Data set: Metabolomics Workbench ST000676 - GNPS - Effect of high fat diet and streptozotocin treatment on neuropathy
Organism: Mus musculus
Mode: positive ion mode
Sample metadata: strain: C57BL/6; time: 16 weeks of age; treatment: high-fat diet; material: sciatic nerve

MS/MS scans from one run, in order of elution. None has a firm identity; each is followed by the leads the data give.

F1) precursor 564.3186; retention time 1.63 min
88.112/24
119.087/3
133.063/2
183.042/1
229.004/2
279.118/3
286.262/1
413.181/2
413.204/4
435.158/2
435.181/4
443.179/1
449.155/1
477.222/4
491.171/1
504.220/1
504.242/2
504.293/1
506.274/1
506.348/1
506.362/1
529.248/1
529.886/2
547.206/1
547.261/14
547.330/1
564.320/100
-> Low-mass fragments fit 119.087 C9H11+, 88.112 C5H14N+. Formula: undetermined. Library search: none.

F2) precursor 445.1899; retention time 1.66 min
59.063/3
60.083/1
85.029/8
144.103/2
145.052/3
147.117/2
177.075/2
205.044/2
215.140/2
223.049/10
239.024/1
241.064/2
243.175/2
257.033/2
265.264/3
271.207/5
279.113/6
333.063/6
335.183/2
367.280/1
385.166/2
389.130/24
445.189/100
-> Precursor loses C4H8 to 389.130. Low-mass fragments fit 147.117 C11H15+, 85.029 C4H5O2+. Tentative formulas, best first: C22H29N4O4S+ (score 0.10, explains 85%). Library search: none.

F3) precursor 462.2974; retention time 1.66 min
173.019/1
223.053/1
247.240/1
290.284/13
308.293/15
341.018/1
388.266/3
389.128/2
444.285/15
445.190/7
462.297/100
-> Tentative formulas, best first: C25H40N3O5+ (score 0.08, explains 69%). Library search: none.

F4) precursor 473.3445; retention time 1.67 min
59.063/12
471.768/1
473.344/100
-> The ion is C24H50NaO7+. This ion alone may not settle the call.

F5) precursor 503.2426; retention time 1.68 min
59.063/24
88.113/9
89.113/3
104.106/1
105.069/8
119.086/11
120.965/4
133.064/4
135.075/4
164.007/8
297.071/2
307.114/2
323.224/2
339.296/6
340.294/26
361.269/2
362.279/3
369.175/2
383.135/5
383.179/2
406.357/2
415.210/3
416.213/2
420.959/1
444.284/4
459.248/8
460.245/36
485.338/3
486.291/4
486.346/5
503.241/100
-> Low-mass fragments fit 119.086 C9H11+, 88.113 C5H14N+. Formula: undetermined. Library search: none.

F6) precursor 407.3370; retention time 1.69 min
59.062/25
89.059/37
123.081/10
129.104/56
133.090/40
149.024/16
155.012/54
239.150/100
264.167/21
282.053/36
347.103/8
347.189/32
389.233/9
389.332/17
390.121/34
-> Low-mass fragments fit 123.081 C8H11O+, 89.059 C4H9O2+. Possible markers: 89.059 (polyethylene glycol unit). Formula: undetermined. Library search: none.

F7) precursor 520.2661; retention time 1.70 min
59.061/2
104.109/4
105.071/9 <C8H9+>
105.114/3
119.048/3
119.086/11 <C9H11+>
133.064/3
148.986/1
184.074/10 <C9H12O4+•>
249.107/13
263.127/2
307.110/3
313.277/3
369.159/2
369.170/2
369.178/2
383.143/2
383.179/10
397.168/3
443.270/2
457.212/2
459.214/2
460.223/2
460.245/7 <C29H34NO4+ loss of C2H4O2>
460.269/3
461.253/57 <C29H35NO4+•>
462.295/3
475.193/2
496.344/4
503.239/100 <C31H35O6+ loss of NH3>
518.318/4
518.690/2
518.732/2
-> Ion formula probably C31H38NO6+. Estimated probability 0.58.

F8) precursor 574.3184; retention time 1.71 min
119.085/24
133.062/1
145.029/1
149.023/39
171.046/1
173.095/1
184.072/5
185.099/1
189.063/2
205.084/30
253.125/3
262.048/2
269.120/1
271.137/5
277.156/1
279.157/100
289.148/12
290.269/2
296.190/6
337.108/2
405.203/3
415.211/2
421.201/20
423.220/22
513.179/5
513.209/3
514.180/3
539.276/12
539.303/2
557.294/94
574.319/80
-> Precursor loses NH3 to 557.294. Low-mass fragments fit 119.085 C9H11+. Tentative formulas, best first: C32H48NO6S+ (score 0.32, explains 85%). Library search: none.
